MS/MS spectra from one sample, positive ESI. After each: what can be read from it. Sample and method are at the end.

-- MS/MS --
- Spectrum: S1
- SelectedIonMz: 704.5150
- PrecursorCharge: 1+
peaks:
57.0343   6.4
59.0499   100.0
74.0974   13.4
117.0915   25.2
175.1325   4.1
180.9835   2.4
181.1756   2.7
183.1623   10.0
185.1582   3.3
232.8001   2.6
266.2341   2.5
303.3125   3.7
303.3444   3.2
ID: C34H74NO13+; most likely C34H70O13 as [M+NH4]+. No structure assigned. Class: Organooxygen compounds. RT = 4.1 min.
Annotated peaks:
- 57.0343 C3H5O+
- 59.0499 C3H7O+
- 117.0915 C6H13O2+
- 175.1325 C9H19O3+

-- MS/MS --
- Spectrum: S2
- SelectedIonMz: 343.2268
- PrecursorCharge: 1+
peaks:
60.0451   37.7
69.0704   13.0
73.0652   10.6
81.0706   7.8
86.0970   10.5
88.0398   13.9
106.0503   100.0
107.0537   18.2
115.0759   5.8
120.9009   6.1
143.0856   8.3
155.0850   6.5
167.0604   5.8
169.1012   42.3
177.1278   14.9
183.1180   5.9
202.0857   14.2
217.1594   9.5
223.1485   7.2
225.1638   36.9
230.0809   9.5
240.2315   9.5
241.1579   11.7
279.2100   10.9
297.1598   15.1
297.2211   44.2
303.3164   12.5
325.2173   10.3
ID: Losses from the precursor: H2O to 325.2173, CH2O2 to 297.2211. Small ions: 169.1012 C13H13+, 143.0856 C11H11+, 115.0759 C6H11O2+, 106.0503 C3H8NO3+, 88.0398 C3H6NO2+, 86.0970 C5H12N+, 73.0652 C4H9O+, 69.0704 C5H9+. RT = 4.1 min

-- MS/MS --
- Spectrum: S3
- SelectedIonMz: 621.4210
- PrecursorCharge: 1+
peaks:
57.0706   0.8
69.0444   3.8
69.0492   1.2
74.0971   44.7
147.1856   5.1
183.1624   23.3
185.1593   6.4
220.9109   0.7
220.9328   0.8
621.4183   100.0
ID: Small ions: 74.0971 C4H12N+, 69.0444 C3H5N2+. RT = 4.1 min

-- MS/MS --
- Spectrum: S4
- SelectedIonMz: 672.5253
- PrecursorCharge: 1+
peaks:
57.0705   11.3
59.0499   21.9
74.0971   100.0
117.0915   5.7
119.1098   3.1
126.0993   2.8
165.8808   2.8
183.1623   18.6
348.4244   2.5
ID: Small ions: 117.0915 C6H13O2+, 74.0971 C4H12N+. RT = 4.1 min

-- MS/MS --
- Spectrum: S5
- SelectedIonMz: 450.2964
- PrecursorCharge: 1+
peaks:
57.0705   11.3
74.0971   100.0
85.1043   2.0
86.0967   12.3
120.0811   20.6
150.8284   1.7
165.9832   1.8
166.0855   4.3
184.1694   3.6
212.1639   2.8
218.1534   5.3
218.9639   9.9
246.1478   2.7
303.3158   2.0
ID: Small ions: 120.0811 C8H10N+, 86.0967 C5H12N+. RT = 4.2 min

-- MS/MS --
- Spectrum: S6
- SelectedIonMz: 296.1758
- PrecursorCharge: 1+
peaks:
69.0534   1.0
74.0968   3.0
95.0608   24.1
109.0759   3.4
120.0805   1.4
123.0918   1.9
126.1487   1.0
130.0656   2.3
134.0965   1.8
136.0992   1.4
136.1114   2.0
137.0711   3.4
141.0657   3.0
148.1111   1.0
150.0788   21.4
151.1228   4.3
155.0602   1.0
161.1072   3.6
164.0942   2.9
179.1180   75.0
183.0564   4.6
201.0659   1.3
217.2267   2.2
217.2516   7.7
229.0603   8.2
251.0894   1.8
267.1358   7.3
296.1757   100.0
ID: C18H22N3O+; most likely C18H21N3O as [M+H]+. No structure assigned. RT = 4.2 min.
Ranked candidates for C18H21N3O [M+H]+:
- CCC(C)c1nc(C)c(Cc2c[nH]c3ccccc23)[nH]c1=O (in silico) (0.13)
- other (0.87)
Annotated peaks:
- 74.0968 C4H12N+
- 95.0608 C5H7N2+
- 109.0759 C6H9N2+
- 137.0711 C7H9N2O+
- 150.0788 C8H10N2O+•
- 151.1228 C9H15N2+
- 161.1072 C10H13N2+
- 179.1180 C10H15N2O+
- 183.0564 C11H7N2O+
- 296.1757 C18H22N3O+ precursor

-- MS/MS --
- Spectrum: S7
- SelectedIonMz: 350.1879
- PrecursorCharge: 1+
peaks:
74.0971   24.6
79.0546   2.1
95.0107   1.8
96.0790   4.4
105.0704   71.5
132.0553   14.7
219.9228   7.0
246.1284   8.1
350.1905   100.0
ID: Small ions: 105.0704 C8H9+, 74.0971 C4H12N+. Formula candidates: C19H29NO3P+ (score 0.11, explains 64%). RT = 4.2 min

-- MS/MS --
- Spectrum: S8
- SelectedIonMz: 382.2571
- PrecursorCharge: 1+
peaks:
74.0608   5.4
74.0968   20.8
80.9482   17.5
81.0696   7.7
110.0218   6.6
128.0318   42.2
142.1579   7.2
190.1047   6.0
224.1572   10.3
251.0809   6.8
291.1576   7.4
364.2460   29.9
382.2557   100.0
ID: Ion formula probably C19H37NNaO5+. RT = 4.3 min.
Ranked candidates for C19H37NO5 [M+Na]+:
- 3-hydroxyhexadecanoyl serine, CCCCCCCCCCCCCC(O)CC(=O)NC(CO)C(=O)O (in silico) (0.15)
- other (0.85)
Annotated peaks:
- 74.0608 C3H8NO+
- 74.0968 C4H12N+
- 81.0696 C6H9+
- 110.0218 C3H5NNaO2+
- 128.0318 C3H7NNaO3+
- 364.2460 C19H35NNaO4+
- 382.2557 C19H37NNaO5+ precursor

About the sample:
Source: Bacillus subtilis
Study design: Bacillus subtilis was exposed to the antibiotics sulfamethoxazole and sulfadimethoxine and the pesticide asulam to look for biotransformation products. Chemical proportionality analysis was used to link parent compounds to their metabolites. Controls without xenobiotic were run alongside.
Treatment: sulfadimethoxine
Dataset: ChemProp2-Xenobiotic Metabolism
Repository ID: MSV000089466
